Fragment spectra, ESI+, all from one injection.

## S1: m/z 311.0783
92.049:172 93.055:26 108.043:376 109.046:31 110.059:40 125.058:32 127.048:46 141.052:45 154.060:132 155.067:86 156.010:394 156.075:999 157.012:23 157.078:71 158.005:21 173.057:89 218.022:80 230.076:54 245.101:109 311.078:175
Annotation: [M+H]+ of C12H14N4O4S, probably Sulfadimethoxine, COc1cc(NS(=O)(=O)c2ccc(N)cc2)nc(OC)n1. Class: Benzene and substituted derivatives. (p = 0.79). Observed at 262 s.
Assigned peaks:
92.049 C6H6N+ from *c1ccc(N)cc1
108.043 C6H6NO+
127.048 C5H7N2O2+
154.060 C6H8N3O2+ from *Nc1cc(OC)nc(OC)n1
156.075 C6H10N3O2+ from *Nc1cc(OC)nc(OC)n1
173.057 C6H9N2O4+
245.101 C12H13N4O2+ loss of H2O2S
311.078 precursor
Ranked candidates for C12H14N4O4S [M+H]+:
Sulfadimethoxine, COc1cc(NS(=O)(=O)c2ccc(N)cc2)nc(OC)n1: 0.79
sulphamoprine, COc1cc(OC)nc(NS(=O)(=O)c2ccc(N)cc2)n1: 0.09
Sulfadoxine, COc1ncnc(NS(=O)(=O)c2ccc(N)cc2)c1OC: 0.05
not listed: 0.07

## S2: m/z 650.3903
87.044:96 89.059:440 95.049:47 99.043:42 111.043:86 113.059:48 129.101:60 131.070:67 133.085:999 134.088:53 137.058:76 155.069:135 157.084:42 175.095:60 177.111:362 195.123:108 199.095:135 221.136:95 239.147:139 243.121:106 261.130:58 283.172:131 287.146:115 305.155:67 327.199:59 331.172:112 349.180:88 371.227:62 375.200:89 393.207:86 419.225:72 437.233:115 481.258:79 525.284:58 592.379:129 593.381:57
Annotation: Best ion formula, uncertain: C35H56NO10+. A better scan would help confirm this. (p = 0.70). Observed at 262 s.
Assigned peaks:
87.044 C4H7O2+
95.049 C6H7O+
99.043 C5H7O2+
111.043 C6H7O2+
113.059 C6H9O2+
131.070 C6H11O3+
137.058 C8H9O2+
155.069 C8H11O3+
175.095 C8H15O4+
195.123 C8H19O5+
199.095 C10H15O4+
239.147 C10H23O6+
243.121 C12H19O5+
305.155 C21H21O2+
327.199 C14H31O8+
349.180 C23H25O3+
371.227 C16H35O9+
375.200 C18H31O8+
393.207 C18H33O9+
419.225 C20H35O9+
437.233 C20H37O10+
592.379 C33H54NO8+ loss of C2H2O2

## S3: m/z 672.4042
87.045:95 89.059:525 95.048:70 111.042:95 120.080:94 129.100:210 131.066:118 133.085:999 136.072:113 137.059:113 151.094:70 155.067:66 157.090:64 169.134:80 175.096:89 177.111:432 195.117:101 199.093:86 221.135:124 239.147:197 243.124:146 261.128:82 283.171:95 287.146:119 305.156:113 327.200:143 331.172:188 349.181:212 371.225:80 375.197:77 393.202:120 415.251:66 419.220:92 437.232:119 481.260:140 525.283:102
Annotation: By mass alone: 89.059 C4H9O2+, 87.045 C4H7O2+. Observed at 263 s.

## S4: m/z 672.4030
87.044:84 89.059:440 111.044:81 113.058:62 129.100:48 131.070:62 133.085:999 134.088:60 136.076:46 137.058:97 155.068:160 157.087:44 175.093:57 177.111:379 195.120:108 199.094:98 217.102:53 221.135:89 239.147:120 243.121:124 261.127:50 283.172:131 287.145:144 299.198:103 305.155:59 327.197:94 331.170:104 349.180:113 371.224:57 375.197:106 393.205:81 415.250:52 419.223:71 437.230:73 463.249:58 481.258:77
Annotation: By mass alone: 89.059 C4H9O2+, 87.044 C4H7O2+. Observed at 264 s.

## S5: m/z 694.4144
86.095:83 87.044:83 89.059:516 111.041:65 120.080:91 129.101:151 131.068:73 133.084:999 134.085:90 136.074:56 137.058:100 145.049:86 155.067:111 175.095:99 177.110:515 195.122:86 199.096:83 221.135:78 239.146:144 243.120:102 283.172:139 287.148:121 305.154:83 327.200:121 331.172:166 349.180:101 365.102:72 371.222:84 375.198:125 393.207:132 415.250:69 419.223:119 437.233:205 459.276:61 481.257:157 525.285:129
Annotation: By mass alone: 89.059 C4H9O2+, 87.044 C4H7O2+, 86.095 C5H12N+. Observed at 264 s.

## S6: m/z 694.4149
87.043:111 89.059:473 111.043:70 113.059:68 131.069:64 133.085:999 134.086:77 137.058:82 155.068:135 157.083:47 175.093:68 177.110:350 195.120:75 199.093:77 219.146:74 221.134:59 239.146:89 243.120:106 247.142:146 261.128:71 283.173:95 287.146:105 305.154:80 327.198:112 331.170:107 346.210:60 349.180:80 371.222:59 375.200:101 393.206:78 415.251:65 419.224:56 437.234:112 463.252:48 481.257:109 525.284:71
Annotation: By mass alone: 89.059 C4H9O2+, 87.043 C4H7O2+. Observed at 267 s.

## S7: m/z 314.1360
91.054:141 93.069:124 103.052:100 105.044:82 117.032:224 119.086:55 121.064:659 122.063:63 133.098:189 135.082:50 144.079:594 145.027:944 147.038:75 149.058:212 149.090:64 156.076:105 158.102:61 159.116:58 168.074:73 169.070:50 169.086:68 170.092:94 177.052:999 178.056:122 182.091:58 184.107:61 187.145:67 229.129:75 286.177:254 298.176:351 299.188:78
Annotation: The ion is C18H20NO4+. A better scan would help confirm this. (p = 0.90). Observed at 268 s.
Assigned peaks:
91.054 C7H7+
93.069 C7H9+
103.052 C8H7+
117.032 C8H5O+
119.086 C9H11+
121.064 C8H9O+
135.082 C9H11O+
144.079 C10H10N+
145.027 C9H5O2+
149.058 C9H9O2+
159.116 C12H15+
169.086 C9H13O3+

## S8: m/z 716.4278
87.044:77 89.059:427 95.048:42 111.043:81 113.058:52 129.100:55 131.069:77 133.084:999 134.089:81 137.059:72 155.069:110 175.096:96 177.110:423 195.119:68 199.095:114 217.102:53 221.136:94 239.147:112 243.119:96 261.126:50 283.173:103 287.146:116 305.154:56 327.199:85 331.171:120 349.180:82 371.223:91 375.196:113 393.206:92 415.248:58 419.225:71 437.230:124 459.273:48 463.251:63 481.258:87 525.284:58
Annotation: By mass alone: 89.059 C4H9O2+, 87.044 C4H7O2+. Observed at 268 s.

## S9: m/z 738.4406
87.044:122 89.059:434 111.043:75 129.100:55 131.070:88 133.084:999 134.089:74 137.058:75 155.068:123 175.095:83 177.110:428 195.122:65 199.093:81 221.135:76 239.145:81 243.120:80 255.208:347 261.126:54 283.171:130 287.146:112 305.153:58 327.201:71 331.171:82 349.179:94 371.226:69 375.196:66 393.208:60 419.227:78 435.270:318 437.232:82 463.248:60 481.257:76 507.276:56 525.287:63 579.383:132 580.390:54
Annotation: By mass alone: 89.059 C4H9O2+, 87.044 C4H7O2+. Observed at 270 s.

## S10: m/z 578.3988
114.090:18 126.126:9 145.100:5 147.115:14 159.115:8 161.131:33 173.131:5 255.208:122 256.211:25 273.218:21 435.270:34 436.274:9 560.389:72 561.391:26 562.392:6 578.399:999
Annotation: [M+H]+ of C33H55NO7; probably CC1CCC2(NC1)OC1CC3C4CCC5CC(OC6OC(CO)C(O)C(O)C6O)CCC5(C)C4CCC3(C)C1C2C or a near isomer. Class: Steroids and steroid derivatives. (p = 0.71). Observed at 272 s.
Assigned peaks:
114.090 C6H12NO+
126.126 C8H16N+
145.100 C11H13+
147.115 C11H15+
159.115 C12H15+
161.131 C12H17+
173.131 C13H17+
255.208 C19H27+
273.218 C19H29O+
435.270 C25H39O6+
560.389 C33H54NO6+ loss of H2O
578.399 precursor
Ranked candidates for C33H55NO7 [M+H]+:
CC1CCC2(NC1)OC1CC3C4CCC5CC(OC6OC(CO)C(O)C(O)C6O)CCC5(C)C4CCC3(C)C1C2C: 0.71
not listed: 0.29

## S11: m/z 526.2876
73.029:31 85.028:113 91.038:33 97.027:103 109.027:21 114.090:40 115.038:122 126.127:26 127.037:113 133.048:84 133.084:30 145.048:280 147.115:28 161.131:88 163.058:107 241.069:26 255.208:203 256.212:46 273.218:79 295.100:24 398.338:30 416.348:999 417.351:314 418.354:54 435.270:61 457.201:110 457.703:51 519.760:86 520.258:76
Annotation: Best ion formula, uncertain: C29H40N3O6+. A better scan would help confirm this. Some main peaks are unassigned, so the spectrum may be mixed. Observed at 272 s.

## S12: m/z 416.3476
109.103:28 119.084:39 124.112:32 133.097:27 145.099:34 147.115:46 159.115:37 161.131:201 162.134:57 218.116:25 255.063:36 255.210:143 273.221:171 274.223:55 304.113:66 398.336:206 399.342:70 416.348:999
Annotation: The ion is C27H46NO2+. Class: Steroids and steroid derivatives. May be an in-source fragment. (p = 1.00). Observed at 275 s.
Assigned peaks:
119.084 C9H11+
124.112 C8H14N+
147.115 C11H15+
159.115 C12H15+
161.131 C12H17+
218.116 C13H16NO2+
255.210 C19H27+
273.221 C19H29O+
416.348 precursor

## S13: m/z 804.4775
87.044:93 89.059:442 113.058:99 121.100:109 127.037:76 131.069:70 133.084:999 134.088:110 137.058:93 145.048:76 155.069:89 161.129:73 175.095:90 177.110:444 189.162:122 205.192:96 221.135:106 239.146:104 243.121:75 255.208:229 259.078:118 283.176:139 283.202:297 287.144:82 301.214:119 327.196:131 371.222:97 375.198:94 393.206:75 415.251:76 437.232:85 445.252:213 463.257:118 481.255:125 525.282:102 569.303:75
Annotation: By mass alone: 89.059 C4H9O2+, 87.044 C4H7O2+. Observed at 276 s.

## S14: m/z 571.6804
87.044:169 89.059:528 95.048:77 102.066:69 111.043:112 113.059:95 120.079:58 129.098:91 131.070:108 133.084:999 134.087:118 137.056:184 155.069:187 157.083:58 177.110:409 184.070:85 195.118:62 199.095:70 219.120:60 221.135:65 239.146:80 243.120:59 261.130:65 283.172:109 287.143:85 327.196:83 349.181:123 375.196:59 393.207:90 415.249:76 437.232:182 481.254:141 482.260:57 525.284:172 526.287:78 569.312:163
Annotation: By mass alone: 89.059 C4H9O2+, 87.044 C4H7O2+. Observed at 279 s.

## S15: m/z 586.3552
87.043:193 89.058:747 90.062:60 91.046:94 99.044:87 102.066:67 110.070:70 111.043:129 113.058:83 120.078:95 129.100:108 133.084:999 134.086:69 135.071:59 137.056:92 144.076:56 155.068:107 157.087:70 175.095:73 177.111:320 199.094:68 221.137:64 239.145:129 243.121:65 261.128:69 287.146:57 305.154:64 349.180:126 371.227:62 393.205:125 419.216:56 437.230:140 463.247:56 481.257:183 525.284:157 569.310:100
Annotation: C31H48N5O6+; most likely C31H47N5O6 as [M+H]+. No structure assigned. A better scan would help confirm this. (p = 0.89). Observed at 280 s.
Assigned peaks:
87.043 C4H7O2+
99.044 C5H7O2+
102.066 C3H8N3O+
110.070 C5H8N3+
111.043 C6H7O2+
137.056 C3H9N2O4+
144.076 C5H10N3O2+
157.087 C8H13O3+
239.145 C17H19O+
261.128 C19H17O+
287.146 C14H23O6+
305.154 C21H21O2+
349.180 C23H25O3+
371.227 C17H31N4O5+
419.216 C22H31N2O6+
437.230 C27H33O5+

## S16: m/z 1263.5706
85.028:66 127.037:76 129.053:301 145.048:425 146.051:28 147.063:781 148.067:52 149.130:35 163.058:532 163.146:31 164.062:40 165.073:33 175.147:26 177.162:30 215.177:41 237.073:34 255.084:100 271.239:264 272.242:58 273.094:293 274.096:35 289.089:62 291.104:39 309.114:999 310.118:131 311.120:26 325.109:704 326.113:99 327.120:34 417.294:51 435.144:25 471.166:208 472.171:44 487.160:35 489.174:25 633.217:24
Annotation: Tentatively C=CC(C)(CCC=C(C)CCC=C(C)CCC=C(C)COC1OC(COC2OC(C)C(O)C(O)C2O)C(O)C(O)C1OC1OC(CO)C(O)C(O)C1O)OC1OC(CO)C(OC2OC(CO)C(O)C(O)C2O)C(O)C1OC1OC(CO)C(O)C(O)C1O or a related isomer (C56H94O31, [M+H]+). Class: Prenol lipids. (p = 0.51). Observed at 282 s.
Assigned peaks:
85.028 C4H5O2+
127.037 C6H7O3+
129.053 C6H9O3+
145.048 C6H9O4+
147.063 C6H11O4+
163.058 C6H11O5+
215.177 C16H23+
255.084 C12H15O6+
271.239 C20H31+

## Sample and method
Source given for the study: food metagenome
MS platform: maXis
Extract: ethanol-water
Material: food
Method: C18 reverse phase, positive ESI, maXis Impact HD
Study: GFOP - Food - Plate1-26;28
Repository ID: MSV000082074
